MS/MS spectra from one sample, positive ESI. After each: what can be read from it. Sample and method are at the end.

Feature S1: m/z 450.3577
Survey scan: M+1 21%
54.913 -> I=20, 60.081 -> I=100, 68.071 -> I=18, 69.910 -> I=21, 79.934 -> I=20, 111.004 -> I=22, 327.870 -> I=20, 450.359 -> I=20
Best ion formula, uncertain: C27H48NO4+. A better scan would help confirm this. RT = 24.3 min CE 21.

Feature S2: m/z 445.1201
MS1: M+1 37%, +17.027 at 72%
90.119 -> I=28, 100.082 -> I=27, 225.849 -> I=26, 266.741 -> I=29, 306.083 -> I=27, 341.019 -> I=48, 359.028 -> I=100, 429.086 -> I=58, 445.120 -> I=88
Reads as siloxane background ion. A better scan would help confirm this. RT = 24.4 min CE 21.

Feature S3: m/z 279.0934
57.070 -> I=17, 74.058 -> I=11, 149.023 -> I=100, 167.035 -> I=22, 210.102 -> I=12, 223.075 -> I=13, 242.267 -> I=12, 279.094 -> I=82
Best ion formula, uncertain: C18H16OP+. A better scan would help confirm this. Much of the strong signal is not assigned to this ion. The spectrum may be mixed. RT = 24.4 min CE 21.

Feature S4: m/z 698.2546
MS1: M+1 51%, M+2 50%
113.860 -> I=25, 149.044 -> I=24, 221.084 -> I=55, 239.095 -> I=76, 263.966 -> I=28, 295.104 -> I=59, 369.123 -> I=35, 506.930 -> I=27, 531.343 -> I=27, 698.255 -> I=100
Reads as siloxane background ion. RT = 24.4 min CE 21.

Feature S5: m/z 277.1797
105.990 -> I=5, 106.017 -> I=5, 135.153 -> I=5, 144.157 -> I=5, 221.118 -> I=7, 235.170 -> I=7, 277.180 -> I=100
Best ion formula, uncertain: C17H25O3+. RT = 24.4 min CE 21.

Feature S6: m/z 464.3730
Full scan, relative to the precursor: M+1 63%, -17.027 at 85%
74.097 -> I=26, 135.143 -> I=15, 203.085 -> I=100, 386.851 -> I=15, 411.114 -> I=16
Best ion formula, uncertain: C28H50NO4+. RT = 24.4 min CE 21.

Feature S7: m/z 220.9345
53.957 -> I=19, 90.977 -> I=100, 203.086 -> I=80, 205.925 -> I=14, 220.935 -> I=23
Reads as inorganic or metal-containing ion. RT = 24.4 min CE 21.

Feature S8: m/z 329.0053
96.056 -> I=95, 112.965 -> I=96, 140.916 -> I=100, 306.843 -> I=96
Reads as inorganic or metal-containing ion. RT = 24.4 min CE 21.

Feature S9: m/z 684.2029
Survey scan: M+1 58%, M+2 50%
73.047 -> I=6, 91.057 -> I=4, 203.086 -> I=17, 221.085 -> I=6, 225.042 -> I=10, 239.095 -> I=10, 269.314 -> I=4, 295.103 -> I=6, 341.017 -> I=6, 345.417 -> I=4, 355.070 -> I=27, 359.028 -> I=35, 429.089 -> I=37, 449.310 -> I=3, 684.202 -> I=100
Reads as siloxane background ion. RT = 24.4 min CE 21.

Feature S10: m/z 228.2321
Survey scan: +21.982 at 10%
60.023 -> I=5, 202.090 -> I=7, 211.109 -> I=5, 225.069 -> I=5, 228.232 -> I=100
Best ion formula, uncertain: C14H30NO+. A better scan would help confirm this. RT = 24.4 min CE 21.

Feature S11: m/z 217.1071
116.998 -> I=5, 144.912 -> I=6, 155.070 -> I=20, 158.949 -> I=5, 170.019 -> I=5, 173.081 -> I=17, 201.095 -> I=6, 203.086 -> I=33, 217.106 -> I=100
Unassigned. RT = 24.4 min CE 21.

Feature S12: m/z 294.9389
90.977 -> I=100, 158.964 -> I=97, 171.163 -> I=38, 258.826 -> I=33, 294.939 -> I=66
Reads as inorganic or metal-containing ion. RT = 24.4 min CE 21.

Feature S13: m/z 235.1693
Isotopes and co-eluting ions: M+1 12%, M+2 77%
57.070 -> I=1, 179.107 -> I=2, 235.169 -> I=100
Tentatively 3,5-Ditert-butyl-4-hydroxybenzaldehyde, CC(C)(C)c1cc(C=O)cc(C(C)(C)C)c1O or a related isomer (C15H22O2, [M+H]+). RT = 24.4 min CE 21.
Candidates for C15H22O2 [M+H]+, with the chance of each: 3,5-Ditert-butyl-4-hydroxybenzaldehyde, CC(C)(C)c1cc(C=O)cc(C(C)(C)C)c1O 44% | 3,5-Di-tert-butylsalicylaldehyde, CC(C)(C)c1cc(C=O)c(O)c(C(C)(C)C)c1 6% | none of these 50%
Annotated peaks: 57.070 C4H9+ | 179.107 C11H15O2+ loss of C4H8 | 235.169 C15H23O2+ precursor

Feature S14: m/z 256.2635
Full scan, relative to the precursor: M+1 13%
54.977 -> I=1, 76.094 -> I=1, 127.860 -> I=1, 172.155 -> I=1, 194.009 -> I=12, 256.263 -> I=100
Best ion formula, uncertain: C16H34NO+. RT = 24.4 min CE 21.

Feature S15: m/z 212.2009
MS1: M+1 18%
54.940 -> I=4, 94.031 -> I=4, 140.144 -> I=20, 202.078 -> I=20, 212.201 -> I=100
Best ion formula, uncertain: C13H26NO+. A better scan would help confirm this. RT = 24.4 min CE 21.

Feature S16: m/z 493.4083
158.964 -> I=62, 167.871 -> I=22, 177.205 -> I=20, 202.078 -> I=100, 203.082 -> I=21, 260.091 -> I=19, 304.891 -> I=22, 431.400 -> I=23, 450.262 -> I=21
Best ion formula, uncertain: C30H54NO4+. What was isolated is the M+1 isotope of that ion. The spectrum may be mixed. RT = 24.4 min CE 21.

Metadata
Organism or sample type: Homo sapiens; human cytomegalovirus
Instrument: Thermo Orbitrap Exploris 240
Sample: treatment: HCMV infection with vehicle (water); strain: primary human foreskin fibroblasts (HFF); material: cultured primary fibroblast cells; method: positive mode, reversed phase C18; time: 72 hours post infection; dna synthesis inhibtor: H20 Time
Title: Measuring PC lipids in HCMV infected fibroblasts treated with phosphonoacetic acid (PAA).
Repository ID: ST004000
